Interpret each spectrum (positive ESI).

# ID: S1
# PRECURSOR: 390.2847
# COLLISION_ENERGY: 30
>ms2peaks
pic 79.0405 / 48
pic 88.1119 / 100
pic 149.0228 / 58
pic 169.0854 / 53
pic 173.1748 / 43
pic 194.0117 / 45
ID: Ion formula probably C20H40NO6+. This scan alone may not settle the call. The spectrum may be mixed. Retention time: 1632 s.
Peak formulas, by exact mass: m/z 88.1119 C5H14N+; m/z 149.0228 C8H5O3+; m/z 169.0854 C9H13O3+

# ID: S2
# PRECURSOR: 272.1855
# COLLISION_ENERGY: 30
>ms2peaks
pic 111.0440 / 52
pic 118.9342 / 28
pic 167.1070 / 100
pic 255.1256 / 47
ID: Ion formula probably C14H26NO4+. This scan alone may not settle the call. The spectrum may be mixed. Retention time: 1632 s.
Peak formulas, by exact mass: m/z 111.0440 C6H7O2+; m/z 167.1070 C10H15O2+

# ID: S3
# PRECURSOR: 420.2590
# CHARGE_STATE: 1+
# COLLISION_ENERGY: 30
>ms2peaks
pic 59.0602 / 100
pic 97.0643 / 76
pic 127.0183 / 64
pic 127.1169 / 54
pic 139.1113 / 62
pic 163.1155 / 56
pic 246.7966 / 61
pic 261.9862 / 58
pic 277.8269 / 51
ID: Ion formula probably C20H38NO8+. This scan alone may not settle the call. Some main peaks are unassigned, so the spectrum may be mixed. Retention time: 1633 s.

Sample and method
Organism: Caenorhabditis elegans
Mass spectrometer: Thermo Orbitrap ID-X Tribrid
Sample: method: positive mode lipidomics, C18; time: day 1 adult; material: whole worms (day 1 adults); genotype: osm-8(dr170) ptr-23(dr180) double mutant; medium: NGM plates with OP50, 51 mM NaCl; sample source: C.Elegans tissue
Title: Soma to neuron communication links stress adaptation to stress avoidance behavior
